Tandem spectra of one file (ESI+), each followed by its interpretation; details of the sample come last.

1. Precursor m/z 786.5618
60.0811,"108"[C3H10N+] 71.0730,"32" 86.0963,"460"[C5H12N+]
91.0628,"93" 98.9848,"52"[H4O4P+] 124.9997,"279"[C2H6O4P+]
184.0733,"999"[C5H15NO4P+] 220.9209,"30" 262.0560,"30"
277.8605,"28" 346.8733,"34" 383.3068,"29"
427.5194,"31" 786.5571,"117"[precursor]
Best ion formula, uncertain: C43H81NO9P+. It comes off at 589 s.

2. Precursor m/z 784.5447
50.9560,"35" 60.0809,"65"[C3H10N+] 86.0964,"216"[C5H12N+]
121.0292,"44"[C7H5O2+] 124.9996,"127"[C2H6O4P+] 135.1052,"44"
184.0732,"999"[C5H15NO4P+] 204.1426,"47" 678.1922,"59"
784.5507,"140"[precursor]
Best ion formula, uncertain: C43H79NO9P+. It comes off at 599 s.

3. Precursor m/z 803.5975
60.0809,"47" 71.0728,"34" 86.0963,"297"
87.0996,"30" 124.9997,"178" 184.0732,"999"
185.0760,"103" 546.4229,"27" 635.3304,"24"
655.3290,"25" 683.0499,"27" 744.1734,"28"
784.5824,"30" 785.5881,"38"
Probably PC 36:2;O, C44H84NO9P, as [M+H]+. What was isolated is the M+1 isotope of that ion. It comes off at 591 s.

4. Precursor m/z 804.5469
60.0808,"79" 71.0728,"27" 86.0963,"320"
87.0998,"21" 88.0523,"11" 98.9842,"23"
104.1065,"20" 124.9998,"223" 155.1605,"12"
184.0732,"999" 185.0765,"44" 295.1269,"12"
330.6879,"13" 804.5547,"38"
By mass alone: 86.0963 C5H12N+, 60.0808 C3H10N+. It comes off at 590 s.

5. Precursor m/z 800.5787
60.0809,"100"[C3H10N+] 71.0729,"56" 86.0963,"497"[C5H12N+]
98.9841,"53"[H4O4P+] 104.1070,"38" 124.9998,"358"[C2H6O4P+]
184.0732,"999"[C5H15NO4P+] 800.5786,"166"[precursor]
Best ion formula, uncertain: C44H83NO9P+. Class: Glycerophospholipids. It comes off at 594 s.

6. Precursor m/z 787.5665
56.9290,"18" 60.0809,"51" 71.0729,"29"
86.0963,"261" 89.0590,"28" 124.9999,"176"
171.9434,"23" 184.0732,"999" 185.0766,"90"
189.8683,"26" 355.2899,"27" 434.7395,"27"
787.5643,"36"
Best ion formula, uncertain: C43H81NO9P+. It comes off at 587 s.

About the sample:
Sample origin: Mus musculus
MS platform: Q Exactive
Material: blood serum
Extract: 70% methanol
Title: BAAT knockout mouse metabolome
Tags: Mouse, bile acid, BAAT
MassIVE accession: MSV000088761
